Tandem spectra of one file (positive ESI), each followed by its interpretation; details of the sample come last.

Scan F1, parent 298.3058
95.084,46%[C7H11+] 97.100,8%[C7H13+] 107.085,9%[C8H11+] 109.100,21%[C8H13+] 121.100,12%[C9H13+] 123.115,12%[C9H15+] 135.116,8%[C10H15+] 236.238,14%[C16H30N+] 280.300,100%[C19H38N+] 281.303,17%
Assignment: Ion formula probably C19H40NO+. A better scan would help confirm this. Elutes at 618 s.

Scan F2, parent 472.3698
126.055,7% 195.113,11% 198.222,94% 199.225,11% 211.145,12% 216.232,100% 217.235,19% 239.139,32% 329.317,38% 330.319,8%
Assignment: Ranked ion formulas (unconfirmed): C25H50N3O5+ (85% of fragment height). Elutes at 609 s.

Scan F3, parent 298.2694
95.084,93%[C7H11+] 96.088,7% 97.100,16%[C7H13+] 109.100,44%[C8H13+] 110.103,4% 123.116,15%[C9H15+] 137.132,5%[C10H17+] 238.253,100%[C16H32N+] 239.256,17% 280.264,11%[C18H34NO+]
Assignment: Likely formula C18H35NO2 ([M+H]+, ion C18H36NO2+). Elutes at 659 s.
Ranked candidates for C18H35NO2 [M+H]+: CC(=O)NCCCCCCCC=CCCCCCCCO (in silico), p=0.12; C=CCCCCCCCCCCCC(O)C(C)NC(C)=O (in silico), p=0.03; other, p=0.85

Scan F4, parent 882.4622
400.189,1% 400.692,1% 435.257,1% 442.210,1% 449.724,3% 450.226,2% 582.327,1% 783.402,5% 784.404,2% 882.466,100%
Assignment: Tentatively xentrivalpeptide A, CC(C)C(NC(=O)Cc1ccccc1)C(=O)NC1C(=O)NC(Cc2ccccc2)C(=O)N2CCCC2C(=O)NC(C(C)C)C(=O)NC(C(C)C)C(=O)NC(C(C)C)C(=O)OC1C or a related isomer (C46H65N7O9, [M+Na]+). This ion alone may not settle the call. Elutes at 575 s.

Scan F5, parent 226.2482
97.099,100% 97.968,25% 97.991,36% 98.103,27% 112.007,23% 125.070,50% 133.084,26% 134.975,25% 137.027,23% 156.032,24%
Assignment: Unknown. Elutes at 675 s.

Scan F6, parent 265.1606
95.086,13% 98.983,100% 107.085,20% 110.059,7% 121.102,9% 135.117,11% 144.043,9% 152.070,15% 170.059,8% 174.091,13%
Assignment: Low-mass fragments fit 135.117 C10H15+, 121.102 C9H13+, 95.086 C7H11+. Elutes at 605 s.

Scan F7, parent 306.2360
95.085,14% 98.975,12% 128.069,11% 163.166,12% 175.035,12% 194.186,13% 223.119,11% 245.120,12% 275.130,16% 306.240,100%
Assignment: Ion formula probably C17H33NNaO2+. This ion alone may not settle the call. Elutes at 623 s.

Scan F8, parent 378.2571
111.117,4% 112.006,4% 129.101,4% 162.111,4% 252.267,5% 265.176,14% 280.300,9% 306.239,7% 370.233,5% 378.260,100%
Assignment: Ion formula probably C20H37NNaO4+. This ion alone may not settle the call. Elutes at 618 s.

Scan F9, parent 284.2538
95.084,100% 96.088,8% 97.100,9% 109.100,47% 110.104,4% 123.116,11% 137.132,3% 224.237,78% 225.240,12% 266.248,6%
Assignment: Low-mass fragments fit 97.100 C7H13+. Ranked ion formulas (unconfirmed): C17H34NO2+ (84% of fragment height). Elutes at 633 s.

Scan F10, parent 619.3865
102.067,61% 117.090,27%[C6H13O2+] 124.080,70% 133.085,100%[C6H13O3+] 146.093,43% 155.099,23% 177.112,53%[C8H17O4+] 267.170,40%[C19H23O+] 285.181,25%[C19H25O2+] 384.249,48%
Assignment: Ion formula probably C28H59O14+. Elutes at 608 s.

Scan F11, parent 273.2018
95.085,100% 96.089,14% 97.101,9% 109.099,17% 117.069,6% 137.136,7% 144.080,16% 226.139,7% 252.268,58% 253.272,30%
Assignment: Low-mass fragments fit 97.101 C7H13+. Elutes at 573 s.

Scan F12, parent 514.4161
102.066,47%[C3H8N3O+] 124.080,48% 126.091,34%[C7H12NO+] 129.102,33%[C6H13N2O+] 130.086,65%[C6H12NO2+] 133.086,50% 147.113,100%[C6H15N2O2+] 189.124,70% 340.322,31%[C21H42NO2+] 514.420,90%[precursor]
Assignment: Likely formula C28H55N3O5 ([M+H]+, ion C28H56N3O5+). Elutes at 583 s.
Ranked candidates for C28H55N3O5 [M+H]+: CCCCCCCCCCCCCC(O)CC(=O)NC(C(=O)NC(CCCCN)C(=O)O)C(C)CC (in silico), p=0.06; CCCCCCCCCCCCCC(O)CC(=O)NC(CC(C)C)C(=O)NC(CCCCN)C(=O)O (in silico), p=0.04; other, p=0.90

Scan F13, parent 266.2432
95.084,100%[C7H11+] 96.088,8% 97.100,7%[C7H13+] 109.100,48%[C8H13+] 110.103,4% 123.116,13%[C9H15+] 137.132,3% 224.237,48%[C15H30N+] 225.241,7%
Assignment: Ion formula probably C17H32NO+. A better scan would help confirm this. Elutes at 633 s.

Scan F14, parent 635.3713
99.079,11%[C6H11O+] 102.066,60% 117.090,18%[C6H13O2+] 124.080,67% 131.069,12%[C6H11O3+] 133.085,100%[C6H13O3+] 146.093,24% 155.099,22% 177.113,43%[C8H17O4+] 221.139,12%[C10H21O5+]
Assignment: Likely HO-PEG14-OH, OCCOCCOCCOCCOCCOCCOCCOCCOCCOCCOCCOCCOCCOCCO or a close isomer (C28H58O15, [M+H]+). Likely class: Organooxygen compounds. Elutes at 574 s.
Ranked candidates for C28H58O15 [M+H]+: HO-PEG14-OH, OCCOCCOCCOCCOCCOCCOCCOCCOCCOCCOCCOCCOCCOCCO, p=0.26; other, p=0.74

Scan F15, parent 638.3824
99.080,12%[C6H11O+] 102.066,65%[C3H8N3O+] 117.090,22%[C6H13O2+] 124.080,60% 133.085,100% 144.077,19% 146.093,26% 155.098,14% 166.090,12% 177.112,37%
Assignment: Ion formula probably C33H53N5NaO6+. This ion alone may not settle the call. Elutes at 584 s.

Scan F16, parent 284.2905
95.084,20%[C7H11+] 109.100,9%[C8H13+] 185.072,6% 191.085,7% 192.093,27% 202.077,7% 203.086,8% 220.089,18% 266.285,100%[C18H36N+] 267.289,27%
Assignment: Likely formula C18H37NO ([M+H]+, ion C18H38NO+). Elutes at 581 s.

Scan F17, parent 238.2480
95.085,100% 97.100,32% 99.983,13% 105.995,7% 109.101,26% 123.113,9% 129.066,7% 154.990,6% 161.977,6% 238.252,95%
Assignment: Unassigned. Elutes at 661 s.

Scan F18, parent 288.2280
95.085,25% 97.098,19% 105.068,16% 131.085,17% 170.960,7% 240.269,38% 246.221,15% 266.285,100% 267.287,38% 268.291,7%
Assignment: Ion formula probably C19H30NO+. This ion alone may not settle the call. Some main peaks are unassigned, so the spectrum may be mixed. Elutes at 587 s.

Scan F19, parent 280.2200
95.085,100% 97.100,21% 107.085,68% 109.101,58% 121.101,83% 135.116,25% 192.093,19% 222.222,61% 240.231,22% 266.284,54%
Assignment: Unknown. Elutes at 594 s.

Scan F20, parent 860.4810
120.080,47%[C8H10N+] 169.134,45%[C9H17N2O+] 197.129,36%[C10H17N2O2+] 301.155,80% 420.228,43% 448.223,48% 625.370,74% 643.381,100% 644.383,39% 860.486,56%[precursor]
Assignment: Tentatively xentrivalpeptide A, CC(C)C(NC(=O)Cc1ccccc1)C(=O)NC1C(=O)NC(Cc2ccccc2)C(=O)N2CCCC2C(=O)NC(C(C)C)C(=O)NC(C(C)C)C(=O)NC(C(C)C)C(=O)OC1C or a related isomer (C46H65N7O9, [M+H]+). Likely class: Peptidomimetics. Elutes at 575 s.
Ranked candidates for C46H65N7O9 [M+H]+: xentrivalpeptide A, CC(C)C(NC(=O)Cc1ccccc1)C(=O)NC1C(=O)NC(Cc2ccccc2)C(=O)N2CCCC2C(=O)NC(C(C)C)C(=O)NC(C(C)C)C(=O)NC(C(C)C)C(=O)OC1C, p=0.25; other, p=0.75

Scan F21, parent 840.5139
102.067,34%[C3H8N3O+] 117.090,25%[C6H13O2+] 124.080,52% 133.085,100% 144.076,32% 146.094,26% 166.090,22% 177.113,40% 574.393,25% 643.378,22%
Assignment: Tentatively Xentrivalpeptide G, CCCCCC(=O)NC(C(=O)NC1C(=O)NC(Cc2ccccc2)C(=O)N2CCCC2C(=O)NC(C(C)C)C(=O)NC(C(C)C)C(=O)NC(C(C)C)C(=O)OC1C)C(C)C or a related isomer (C44H69N7O9, [M+H]+). Likely class: Peptidomimetics. A better scan would help confirm this. Elutes at 603 s.
Ranked candidates for C44H69N7O9 [M+H]+: Xentrivalpeptide G, CCCCCC(=O)NC(C(=O)NC1C(=O)NC(Cc2ccccc2)C(=O)N2CCCC2C(=O)NC(C(C)C)C(=O)NC(C(C)C)C(=O)NC(C(C)C)C(=O)OC1C)C(C)C, p=0.21; CC(C)C(NC(=O)CC(C)(C)C)C(=O)NC1C(=O)NC(Cc2ccccc2)C(=O)N2CCCC2C(=O)NC(C(C)C)C(=O)NC(C(C)C)C(=O)NC(C(C)C)C(=O)OC1C, p=0.09; other, p=0.70

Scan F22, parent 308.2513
95.084,33% 97.101,9%[C7H13+] 107.084,25% 109.101,16%[C8H13+] 121.101,35%[C9H13+] 135.116,36%[C10H15+] 165.165,8%[C12H21+] 250.253,59%[C17H32N+] 251.255,22% 308.255,100%[precursor]
Assignment: Ion formula probably C17H35NNaO2+. This ion alone may not settle the call. Elutes at 672 s.

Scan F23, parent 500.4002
102.067,9%[C3H8N3O+] 133.085,8% 211.144,10%[C11H19N2O2+] 226.253,82%[C15H32N+] 227.257,12% 239.139,29% 244.263,100%[C15H34NO+] 245.267,12% 357.347,37% 358.350,8%
Assignment: Ion formula probably C27H54N3O5+. Elutes at 682 s.

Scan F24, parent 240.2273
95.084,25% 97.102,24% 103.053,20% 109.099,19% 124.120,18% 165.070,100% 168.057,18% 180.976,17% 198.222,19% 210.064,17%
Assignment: Not annotated. Elutes at 599 s.

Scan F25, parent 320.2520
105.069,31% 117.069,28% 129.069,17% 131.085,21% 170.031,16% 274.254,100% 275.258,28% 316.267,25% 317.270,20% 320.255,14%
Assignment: Ion formula probably C18H35NNaO2+. This ion alone may not settle the call. Some main peaks are unassigned, so the spectrum may be mixed. Elutes at 652 s.

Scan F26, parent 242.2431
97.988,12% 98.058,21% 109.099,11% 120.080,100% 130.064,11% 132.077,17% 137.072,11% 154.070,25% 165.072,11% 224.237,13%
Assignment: Ion formula probably C15H32NO+. This ion alone may not settle the call. Elutes at 636 s.

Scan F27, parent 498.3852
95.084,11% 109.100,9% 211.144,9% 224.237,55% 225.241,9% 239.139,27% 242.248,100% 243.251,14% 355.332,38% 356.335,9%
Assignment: Ranked ion formulas (unconfirmed): C27H52N3O5+ (88% of fragment height). Elutes at 643 s.

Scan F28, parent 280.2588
95.084,100%[C7H11+] 96.087,8% 97.100,14%[C7H13+] 109.100,46%[C8H13+] 111.116,4%[C8H15+] 123.116,13%[C9H15+] 137.131,3% 156.174,4% 238.253,52%[C16H32N+] 239.257,10%
Assignment: Ion formula probably C18H34NO+. A better scan would help confirm this. Elutes at 660 s.

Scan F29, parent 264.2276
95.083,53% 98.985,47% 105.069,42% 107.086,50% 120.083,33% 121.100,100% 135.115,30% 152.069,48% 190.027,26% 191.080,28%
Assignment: Ranked ion formulas (unconfirmed): C17H30NO+ (44% of fragment height). Elutes at 600 s.

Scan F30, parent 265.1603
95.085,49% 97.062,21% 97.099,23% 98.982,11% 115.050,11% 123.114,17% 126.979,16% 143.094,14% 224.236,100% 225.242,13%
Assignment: Low-mass fragments fit 97.099 C7H13+. Elutes at 653 s.

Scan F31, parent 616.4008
102.066,74%[C3H8N3O+] 124.080,68% 133.086,100% 177.113,30% 182.117,59%[C10H16NO2+] 232.129,32% 253.155,77% 271.165,29% 277.155,33% 370.233,33%
Assignment: Likely formula C33H53N5O6 ([M+H]+, ion C33H54N5O6+). A better scan would help confirm this. Elutes at 581 s.

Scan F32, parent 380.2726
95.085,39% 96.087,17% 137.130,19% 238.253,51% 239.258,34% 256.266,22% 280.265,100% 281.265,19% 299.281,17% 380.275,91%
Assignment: Losses from the precursor: C2H8NO4P to 239.258. Elutes at 662 s.

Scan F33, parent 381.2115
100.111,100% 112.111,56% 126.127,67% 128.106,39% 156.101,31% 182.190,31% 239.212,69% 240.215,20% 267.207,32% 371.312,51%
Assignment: Low-mass fragments fit 126.127 C8H16N+, 112.111 C7H14N+, 100.111 C6H14N+. Elutes at 576 s.

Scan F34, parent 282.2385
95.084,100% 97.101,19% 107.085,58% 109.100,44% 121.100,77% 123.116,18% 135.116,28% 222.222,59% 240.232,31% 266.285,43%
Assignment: Ranked ion formulas (unconfirmed): C17H32NO2+ (78% of fragment height). The first would be C17H31NO2 as [M+H]+. Assuming C17H32NO2+: assigned ions: 240.232 C15H30NO+, 222.222 C15H28N+, 135.116 C10H15+, 123.116 C9H15+, 121.100 C9H13+, 109.100 C8H13+, 107.085 C8H11+, 97.101 C7H13+, 95.084 C7H11+. Elutes at 597 s.

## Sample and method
Species: Photorhabdus or Xenorhabdus
Instrument: impact
Preparation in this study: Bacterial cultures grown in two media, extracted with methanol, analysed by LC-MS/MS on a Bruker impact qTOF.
Method: Bruker impact qTOF LC-MS/MS
Material: bacterial culture extract
Extract: methanol
Study: PhotoXeno Thai screen
